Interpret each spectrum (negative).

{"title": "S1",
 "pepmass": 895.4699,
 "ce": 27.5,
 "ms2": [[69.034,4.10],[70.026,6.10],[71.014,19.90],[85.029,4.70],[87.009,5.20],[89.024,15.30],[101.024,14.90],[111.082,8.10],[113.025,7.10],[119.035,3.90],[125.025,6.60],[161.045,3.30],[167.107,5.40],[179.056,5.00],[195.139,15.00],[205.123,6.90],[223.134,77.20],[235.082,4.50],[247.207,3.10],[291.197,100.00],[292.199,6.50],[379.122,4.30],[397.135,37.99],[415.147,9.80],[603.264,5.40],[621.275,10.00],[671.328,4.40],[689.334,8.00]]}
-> Best ion formula, uncertain: C46H71O17-.
Peaks: m/z 69.034 C4H5O- | m/z 71.014 C3H3O2- | m/z 85.029 C4H5O2- | m/z 87.009 C3H3O3- | m/z 89.024 C3H5O3- | m/z 101.024 C4H5O3- | m/z 111.082 C7H11O- | m/z 113.025 C5H5O3- | m/z 125.025 C6H5O3- | m/z 167.107 C10H15O2- | m/z 179.056 C6H11O6- | m/z 195.139 C12H19O2- | m/z 205.123 C13H17O2- | m/z 223.134 C13H19O3- | m/z 235.082 C9H15O7- | m/z 291.197 C18H27O3- | m/z 397.135 C15H25O12- | m/z 415.147 C15H27O13- | m/z 671.328 C33H51O14-

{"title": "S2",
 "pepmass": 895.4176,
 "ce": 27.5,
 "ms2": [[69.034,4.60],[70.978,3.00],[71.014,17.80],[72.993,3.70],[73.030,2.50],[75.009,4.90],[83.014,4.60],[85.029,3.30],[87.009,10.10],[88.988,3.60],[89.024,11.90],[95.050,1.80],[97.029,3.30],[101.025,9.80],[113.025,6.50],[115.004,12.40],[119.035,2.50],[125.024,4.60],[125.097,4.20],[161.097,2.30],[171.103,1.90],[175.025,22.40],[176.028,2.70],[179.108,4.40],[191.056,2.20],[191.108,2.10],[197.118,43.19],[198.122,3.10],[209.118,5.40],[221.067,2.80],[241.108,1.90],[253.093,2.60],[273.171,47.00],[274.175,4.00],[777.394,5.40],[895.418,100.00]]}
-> Low-mass fragments fit 125.097 C8H13O-, 125.024 C6H5O3-, 119.035 C4H7O4-, 115.004 C4H3O4-, 113.025 C5H5O3-, 101.025 C4H5O3-, 97.029 C5H5O2-, 89.024 C3H5O3-, 87.009 C3H3O3-, 85.029 C4H5O2-, 83.014 C4H3O2-, 75.009 C2H3O3-, 73.030 C3H5O2-, 72.993 C2HO3-, 71.014 C3H3O2-, 69.034 C4H5O-. Possible markers: 89.024 (lactate). Formula: undetermined. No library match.

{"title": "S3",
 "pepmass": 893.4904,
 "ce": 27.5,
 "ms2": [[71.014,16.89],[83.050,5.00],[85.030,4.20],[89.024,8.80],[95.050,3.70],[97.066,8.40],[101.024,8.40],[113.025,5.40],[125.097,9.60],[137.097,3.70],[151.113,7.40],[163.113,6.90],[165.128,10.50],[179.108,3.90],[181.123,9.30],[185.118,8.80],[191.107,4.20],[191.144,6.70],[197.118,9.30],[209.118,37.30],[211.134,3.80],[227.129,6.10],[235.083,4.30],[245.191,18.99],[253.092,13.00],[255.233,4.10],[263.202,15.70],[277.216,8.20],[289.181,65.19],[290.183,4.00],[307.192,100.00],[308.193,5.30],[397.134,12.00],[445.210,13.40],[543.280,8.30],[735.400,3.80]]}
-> Low-mass fragments fit 163.113 C11H15O-, 151.113 C10H15O-, 125.097 C8H13O-, 113.025 C5H5O3-, 101.024 C4H5O3-, 97.066 C6H9O-, 89.024 C3H5O3-, 71.014 C3H3O2-. Formula: undetermined. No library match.

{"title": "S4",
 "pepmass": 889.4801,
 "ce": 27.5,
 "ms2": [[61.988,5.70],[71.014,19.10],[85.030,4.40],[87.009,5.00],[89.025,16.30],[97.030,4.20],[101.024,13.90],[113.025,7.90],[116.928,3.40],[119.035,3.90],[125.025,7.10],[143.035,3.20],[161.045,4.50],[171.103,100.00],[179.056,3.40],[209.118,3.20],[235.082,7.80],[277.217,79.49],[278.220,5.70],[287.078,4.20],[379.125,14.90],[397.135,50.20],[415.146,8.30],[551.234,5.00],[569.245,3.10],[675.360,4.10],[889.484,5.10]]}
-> Best ion formula, uncertain: C44H73O18-.
Peaks: m/z 71.014 C3H3O2- | m/z 85.030 C4H5O2- | m/z 87.009 C3H3O3- | m/z 89.025 C3H5O3- | m/z 97.030 C5H5O2- | m/z 101.024 C4H5O3- | m/z 113.025 C5H5O3- | m/z 125.025 C6H5O3- | m/z 161.045 C6H9O5- | m/z 171.103 C9H15O3- | m/z 235.082 C9H15O7- | m/z 277.217 C18H29O2- | m/z 287.078 C12H15O8- | m/z 379.125 C15H23O11- | m/z 397.135 C15H25O12- | m/z 415.146 C15H27O13- | m/z 551.234 C24H39O14- | m/z 675.360 C33H55O14- | m/z 889.484 C44H73O18- (precursor)

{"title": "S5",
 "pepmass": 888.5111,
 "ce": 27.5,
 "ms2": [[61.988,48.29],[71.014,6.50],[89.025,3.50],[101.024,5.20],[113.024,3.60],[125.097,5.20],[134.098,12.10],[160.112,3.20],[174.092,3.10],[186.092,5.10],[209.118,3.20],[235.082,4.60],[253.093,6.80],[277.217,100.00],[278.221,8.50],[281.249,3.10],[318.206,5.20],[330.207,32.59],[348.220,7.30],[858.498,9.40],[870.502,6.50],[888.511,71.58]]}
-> Low-mass fragments fit 134.098 C9H12N-, 125.097 C8H13O-, 101.024 C4H5O3-, 71.014 C3H3O2-. Formula: undetermined. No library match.

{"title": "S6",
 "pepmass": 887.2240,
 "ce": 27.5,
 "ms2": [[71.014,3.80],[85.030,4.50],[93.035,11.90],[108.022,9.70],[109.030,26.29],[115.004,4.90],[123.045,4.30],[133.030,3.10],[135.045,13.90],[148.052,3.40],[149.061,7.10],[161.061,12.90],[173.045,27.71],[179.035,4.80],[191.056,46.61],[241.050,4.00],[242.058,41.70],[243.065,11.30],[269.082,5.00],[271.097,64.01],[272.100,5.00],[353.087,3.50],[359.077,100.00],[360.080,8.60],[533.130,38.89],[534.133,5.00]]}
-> Best ion formula, uncertain: C41H43O22-.
Peaks: m/z 85.030 C4H5O2- | m/z 93.035 C6H5O- | m/z 109.030 C6H5O2- | m/z 115.004 C4H3O4- | m/z 123.045 C7H7O2- | m/z 135.045 C8H7O2- | m/z 149.061 C9H9O2- | m/z 161.061 C10H9O2- | m/z 173.045 C7H9O5- | m/z 179.035 C9H7O4- | m/z 191.056 C7H11O6- | m/z 241.050 C14H9O4- | m/z 242.058 C14H10O4-• | m/z 269.082 C16H13O4- | m/z 271.097 C16H15O4- | m/z 359.077 C18H15O8- | m/z 533.130 C25H25O13-

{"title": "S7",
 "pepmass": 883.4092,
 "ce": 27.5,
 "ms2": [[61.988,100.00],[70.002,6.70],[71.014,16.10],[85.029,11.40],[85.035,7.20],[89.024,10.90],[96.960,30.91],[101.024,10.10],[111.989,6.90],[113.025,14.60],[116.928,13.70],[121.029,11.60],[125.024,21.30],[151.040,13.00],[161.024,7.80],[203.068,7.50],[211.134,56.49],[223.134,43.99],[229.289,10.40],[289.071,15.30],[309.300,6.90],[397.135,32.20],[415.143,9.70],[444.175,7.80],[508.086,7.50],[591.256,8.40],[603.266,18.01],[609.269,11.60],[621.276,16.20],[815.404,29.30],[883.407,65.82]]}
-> Low-mass fragments fit 151.040 C8H7O3-, 125.024 C6H5O3-, 121.029 C7H5O2-, 113.025 C5H5O3-, 89.024 C3H5O3-, 85.029 C4H5O2-, 71.014 C3H3O2-. Formula: undetermined. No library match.

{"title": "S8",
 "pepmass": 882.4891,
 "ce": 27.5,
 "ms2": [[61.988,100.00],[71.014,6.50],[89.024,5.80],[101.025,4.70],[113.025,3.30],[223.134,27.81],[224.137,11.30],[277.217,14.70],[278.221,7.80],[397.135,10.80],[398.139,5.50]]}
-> Low-mass fragments fit 89.024 C3H5O3-, 71.014 C3H3O2-. Formula: undetermined. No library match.

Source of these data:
Source given for the study: Tamarindus indica
Instrument: Q Exactive
Project: Reference metabolome of Tamarindus indica, several tissues, redundant spectra removed
